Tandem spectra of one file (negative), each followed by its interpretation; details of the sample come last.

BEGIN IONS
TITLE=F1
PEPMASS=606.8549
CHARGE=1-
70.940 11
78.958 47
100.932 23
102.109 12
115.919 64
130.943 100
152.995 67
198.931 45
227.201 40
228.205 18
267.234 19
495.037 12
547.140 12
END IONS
Reads as inorganic or metal-containing ion. Confidence 0.80. Retention 637 s. Energy setting: 40.

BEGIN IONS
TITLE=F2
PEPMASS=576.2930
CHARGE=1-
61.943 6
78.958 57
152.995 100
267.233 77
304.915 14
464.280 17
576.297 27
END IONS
Best ion formula, uncertain: C27H47NO10P-. Likely class: Glycerophospholipids. Confidence 0.64. Retention 637 s. Energy setting: 40.
Peaks: 576.297 C27H47NO10P- (precursor) | 267.233 C17H31O2- | 152.995 C3H6O5P- | 78.958 O3P-

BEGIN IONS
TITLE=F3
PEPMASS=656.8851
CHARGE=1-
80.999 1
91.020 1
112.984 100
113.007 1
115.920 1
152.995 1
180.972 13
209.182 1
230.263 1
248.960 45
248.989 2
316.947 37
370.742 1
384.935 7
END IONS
Reads as inorganic or metal-containing ion. Confidence 0.80. Retention 638 s. Energy setting: 40.

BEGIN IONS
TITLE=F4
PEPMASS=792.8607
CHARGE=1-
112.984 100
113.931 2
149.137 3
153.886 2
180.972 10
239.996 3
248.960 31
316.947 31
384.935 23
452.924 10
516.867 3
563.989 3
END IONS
Reads as salt cluster ion (C12H8O20F6Na9-). Confidence 0.64. Retention 638 s. Energy setting: 40.

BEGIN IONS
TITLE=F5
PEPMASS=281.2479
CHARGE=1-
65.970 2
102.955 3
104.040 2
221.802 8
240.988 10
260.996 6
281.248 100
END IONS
Best ion formula, uncertain: C18H33O2-. A better scan would help confirm this. Retention 638 s. Energy setting: 40.

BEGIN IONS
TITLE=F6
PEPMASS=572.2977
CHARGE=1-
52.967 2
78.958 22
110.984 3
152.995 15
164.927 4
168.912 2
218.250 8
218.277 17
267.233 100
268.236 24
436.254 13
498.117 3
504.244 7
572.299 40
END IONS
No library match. Ranked ion formulas (unconfirmed): C28H47NO9P-, score 0.53. The first would be C28H48NO9P as [M-H]-. If C28H47NO9P-: peaks explained: 267.233 C17H31O2-, 152.995 C3H6O5P-, 78.958 O3P-. Retention 638 s. Energy setting: 40.

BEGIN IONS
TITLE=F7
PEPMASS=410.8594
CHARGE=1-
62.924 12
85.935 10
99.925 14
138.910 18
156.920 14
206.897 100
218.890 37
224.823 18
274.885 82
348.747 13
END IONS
Reads as inorganic or metal-containing ion. Confidence 0.80. Retention 638 s. Energy setting: 40.

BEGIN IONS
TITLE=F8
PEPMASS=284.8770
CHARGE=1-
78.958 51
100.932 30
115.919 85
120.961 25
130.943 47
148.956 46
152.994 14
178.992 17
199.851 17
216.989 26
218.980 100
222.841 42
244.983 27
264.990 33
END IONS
Reads as inorganic or metal-containing ion. Confidence 0.80. The spectrum may be mixed. Retention 638 s. Energy setting: 40.

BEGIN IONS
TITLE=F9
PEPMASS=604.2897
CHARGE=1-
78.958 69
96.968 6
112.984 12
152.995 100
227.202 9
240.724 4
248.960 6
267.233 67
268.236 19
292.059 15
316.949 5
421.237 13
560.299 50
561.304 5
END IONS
Best ion formula, uncertain: C28H47NO11P-. Retention 638 s. Energy setting: 40.
Peaks: 560.299 C27H47NO9P- (loss of CO2) | 267.233 C17H31O2- | 227.202 C14H27O2- | 152.995 C3H6O5P- | 96.968 H2O4P- | 78.958 O3P-

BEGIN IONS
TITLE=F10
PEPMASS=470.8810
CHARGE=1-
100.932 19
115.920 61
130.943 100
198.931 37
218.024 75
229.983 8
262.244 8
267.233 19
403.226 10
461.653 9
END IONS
Reads as inorganic or metal-containing ion. Confidence 0.80. Retention 638 s. Energy setting: 40.

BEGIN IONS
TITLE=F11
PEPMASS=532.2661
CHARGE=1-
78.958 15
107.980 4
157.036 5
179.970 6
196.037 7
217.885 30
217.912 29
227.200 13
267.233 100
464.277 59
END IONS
Tentatively the lipid LPE 17:1 (C22H44NO7P, [M-H+HCOONa]-). This ion alone may not settle the call. Confidence 0.66. Retention 638 s. Energy setting: 40.
Peaks: 267.233 C17H31O2- | 227.200 C14H27O2- | 179.970 C3H3NO6P- | 78.958 O3P-

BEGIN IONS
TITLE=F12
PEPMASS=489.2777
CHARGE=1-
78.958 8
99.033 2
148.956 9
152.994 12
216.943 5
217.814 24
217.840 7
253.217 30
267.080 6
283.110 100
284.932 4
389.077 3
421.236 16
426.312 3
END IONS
Best ion formula, uncertain: C28H42O5P-. Confidence 0.67. The spectrum may be mixed. Retention 638 s. Energy setting: 40.
Peaks: 283.110 C14H20O4P- | 253.217 C16H29O2- | 152.994 C3H6O5P- | 78.958 O3P-

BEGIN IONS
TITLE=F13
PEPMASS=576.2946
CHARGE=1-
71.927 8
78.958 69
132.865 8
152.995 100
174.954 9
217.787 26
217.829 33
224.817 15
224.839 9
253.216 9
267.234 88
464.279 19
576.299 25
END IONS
Best ion formula, uncertain: C27H47NO10P-. Confidence 0.64. Retention 639 s. Energy setting: 40.
Peaks: 267.234 C17H31O2- | 253.216 C16H29O2- | 152.995 C3H6O5P- | 78.958 O3P-

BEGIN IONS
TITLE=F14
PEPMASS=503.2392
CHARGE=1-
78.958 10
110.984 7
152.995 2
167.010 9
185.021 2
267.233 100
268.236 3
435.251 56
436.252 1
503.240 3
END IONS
Likely the lipid LPA 18:1 (C21H41O7P, [M-H+HCOONa]-). This ion alone may not settle the call. Confidence 0.85. Retention 639 s. Energy setting: 40.
Peaks: 503.240 C22H41NaO9P- (precursor) | 267.233 C17H31O2- | 78.958 O3P-

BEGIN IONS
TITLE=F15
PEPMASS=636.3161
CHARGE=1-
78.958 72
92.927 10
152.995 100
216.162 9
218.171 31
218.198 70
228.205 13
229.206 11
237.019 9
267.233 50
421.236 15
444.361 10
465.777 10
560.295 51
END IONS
Tentatively the lipid PS 23:2;O2 (C29H52NO12P, [M-H]-). Confidence 0.60. Retention 639 s. Energy setting: 40.
Peaks: 560.295 C27H47NO9P- (loss of C2H4O3) | 267.233 C17H31O2- | 152.995 C3H6O5P- | 78.958 O3P-

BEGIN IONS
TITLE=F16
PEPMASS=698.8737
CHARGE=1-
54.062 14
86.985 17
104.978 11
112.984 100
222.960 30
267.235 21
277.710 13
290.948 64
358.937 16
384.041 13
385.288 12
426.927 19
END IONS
Reads as inorganic or metal-containing ion. Confidence 0.80. Retention 639 s. Energy setting: 40.

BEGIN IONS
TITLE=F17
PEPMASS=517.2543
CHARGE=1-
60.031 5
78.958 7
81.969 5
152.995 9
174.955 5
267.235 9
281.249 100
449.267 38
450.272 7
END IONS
Likely formula C22H43O7P ([M-H+HCOONa]-, ion C23H43NaO9P-). This ion alone may not settle the call. Confidence 0.82. Retention 639 s. Energy setting: 40.
Peaks: 281.249 C18H33O2- | 78.958 O3P-

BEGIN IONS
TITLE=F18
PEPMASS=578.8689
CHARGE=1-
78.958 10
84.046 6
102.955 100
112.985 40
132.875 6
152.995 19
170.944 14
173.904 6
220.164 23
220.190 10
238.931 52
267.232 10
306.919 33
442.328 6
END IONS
Reads as inorganic or metal-containing ion. Confidence 0.80. Retention 639 s. Energy setting: 40.

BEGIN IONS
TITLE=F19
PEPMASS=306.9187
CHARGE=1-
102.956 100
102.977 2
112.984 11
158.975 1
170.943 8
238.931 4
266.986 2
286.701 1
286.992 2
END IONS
Reads as inorganic or metal-containing ion. Confidence 0.80. Retention 639 s. Energy setting: 40.

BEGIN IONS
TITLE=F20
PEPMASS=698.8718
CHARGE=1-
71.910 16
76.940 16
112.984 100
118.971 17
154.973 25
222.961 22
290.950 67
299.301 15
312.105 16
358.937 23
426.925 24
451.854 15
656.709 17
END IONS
Reads as inorganic or metal-containing ion. Confidence 0.80. Retention 639 s. Energy setting: 40.

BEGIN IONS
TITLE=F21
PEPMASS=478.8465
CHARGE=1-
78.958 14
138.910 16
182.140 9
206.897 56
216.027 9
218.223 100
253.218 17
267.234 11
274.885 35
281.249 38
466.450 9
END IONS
Reads as inorganic or metal-containing ion. Confidence 0.80. The spectrum may be mixed. Retention 640 s. Energy setting: 40.

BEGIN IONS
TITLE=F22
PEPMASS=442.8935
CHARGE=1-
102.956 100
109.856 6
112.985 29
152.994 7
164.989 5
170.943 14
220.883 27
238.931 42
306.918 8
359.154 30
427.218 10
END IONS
Reads as inorganic or metal-containing ion. Confidence 0.80. Retention 641 s. Energy setting: 40.

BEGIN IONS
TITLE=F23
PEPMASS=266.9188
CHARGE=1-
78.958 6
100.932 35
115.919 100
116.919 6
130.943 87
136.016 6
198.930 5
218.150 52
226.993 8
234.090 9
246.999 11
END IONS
Reads as inorganic or metal-containing ion. Confidence 0.80. The spectrum may be mixed. Retention 641 s. Energy setting: 40.

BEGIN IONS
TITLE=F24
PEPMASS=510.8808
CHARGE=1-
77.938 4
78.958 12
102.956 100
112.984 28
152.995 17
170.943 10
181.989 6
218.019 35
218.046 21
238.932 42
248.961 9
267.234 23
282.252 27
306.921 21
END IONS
Reads as inorganic or metal-containing ion. A better scan would help confirm this. Confidence 0.78. Retention 641 s. Energy setting: 40.

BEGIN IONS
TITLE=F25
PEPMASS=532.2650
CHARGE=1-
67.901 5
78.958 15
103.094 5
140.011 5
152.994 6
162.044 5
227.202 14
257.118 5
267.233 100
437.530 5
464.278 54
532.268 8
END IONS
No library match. Ranked ion formulas (unconfirmed): C25H43NO9P-, score 0.58. The first would be C25H44NO9P as [M-H]-. If C25H43NO9P-: fragment formulas: 267.233 C17H31O2-, 257.118 C16H17O3-, 227.202 C14H27O2-, 152.994 C3H6O5P-, 140.011 C2H7NO4P-, 78.958 O3P-. Retention 641 s. Energy setting: 40.

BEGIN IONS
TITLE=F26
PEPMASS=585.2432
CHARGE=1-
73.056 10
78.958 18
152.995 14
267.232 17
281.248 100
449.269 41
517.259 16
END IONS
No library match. Ranked ion formulas (unconfirmed): C28H42O11P-, score 0.28; C35H38O6P-, score 0.09. Retention 641 s. Energy setting: 40.

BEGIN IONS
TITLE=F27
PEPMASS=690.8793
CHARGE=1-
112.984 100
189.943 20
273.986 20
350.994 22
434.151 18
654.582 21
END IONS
Reads as inorganic or metal-containing ion. Confidence 0.65. Retention 641 s. Energy setting: 40.

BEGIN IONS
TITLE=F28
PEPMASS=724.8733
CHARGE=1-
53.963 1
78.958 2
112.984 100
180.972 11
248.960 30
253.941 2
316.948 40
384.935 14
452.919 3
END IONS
Reads as salt cluster ion (C11H7O18F6Na8-). Confidence 0.87. Retention 642 s. Energy setting: 40.

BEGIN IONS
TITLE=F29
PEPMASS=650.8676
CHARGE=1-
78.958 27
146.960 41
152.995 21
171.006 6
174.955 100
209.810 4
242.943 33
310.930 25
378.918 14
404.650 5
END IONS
Reads as inorganic or metal-containing ion. Confidence 0.80. Retention 642 s. Energy setting: 40.

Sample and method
Organism or sample type: Edwardsiella tarda
MS platform: Agilent 6470A
Strain: ATCC 15947
Medium: M9 minimal medium
Time: 5 h
Treatment: exogenous L-arginine
Material: Bacterial cells
Sample metadata: sample source: Wild-type
Data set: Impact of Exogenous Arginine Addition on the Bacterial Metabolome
